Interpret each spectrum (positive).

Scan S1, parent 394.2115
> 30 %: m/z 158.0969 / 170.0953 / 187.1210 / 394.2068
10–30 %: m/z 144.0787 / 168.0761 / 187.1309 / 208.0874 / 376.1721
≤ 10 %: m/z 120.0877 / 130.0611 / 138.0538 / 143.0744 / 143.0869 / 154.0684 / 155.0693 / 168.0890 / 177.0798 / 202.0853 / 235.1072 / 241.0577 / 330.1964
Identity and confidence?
Tentative composition C23H28N3O3+. Confidence 0.59. Observed at 8.7 min.
Peaks: 330.1964 C22H24N3+ (loss of CH2O2 + H2O); 235.1072 C12H15N2O3+; 208.0874 C13H10N3+; 202.0853 C12H12NO2+; 170.0953 C12H12N+; 168.0761 C7H10N3O2+; 158.0969 C11H12N+; 130.0611 C4H8N3O2+

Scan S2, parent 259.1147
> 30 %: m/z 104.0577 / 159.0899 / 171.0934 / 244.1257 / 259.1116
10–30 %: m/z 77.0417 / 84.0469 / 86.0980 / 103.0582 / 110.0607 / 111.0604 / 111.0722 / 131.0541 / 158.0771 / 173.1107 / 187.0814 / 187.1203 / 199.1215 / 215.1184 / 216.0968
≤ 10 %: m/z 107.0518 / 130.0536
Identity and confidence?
Tentative composition C15H16NO3+. The selected precursor is its M+1 isotope peak. Observed at 8.7 min.

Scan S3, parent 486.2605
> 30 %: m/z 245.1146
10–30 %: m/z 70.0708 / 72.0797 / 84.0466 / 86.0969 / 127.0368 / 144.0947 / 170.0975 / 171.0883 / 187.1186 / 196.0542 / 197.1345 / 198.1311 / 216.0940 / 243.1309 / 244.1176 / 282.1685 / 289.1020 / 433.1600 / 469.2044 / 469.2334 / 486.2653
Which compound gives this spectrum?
Tentative composition C22H37N4O8+. The selected precursor is its M+1 isotope peak. Confidence 0.72. Observed at 8.7 min.

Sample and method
Source given for the study: vinegar
Acquired on: Agilent 5977B,  TripleTOF5600
Material: commercial vinegar
Study: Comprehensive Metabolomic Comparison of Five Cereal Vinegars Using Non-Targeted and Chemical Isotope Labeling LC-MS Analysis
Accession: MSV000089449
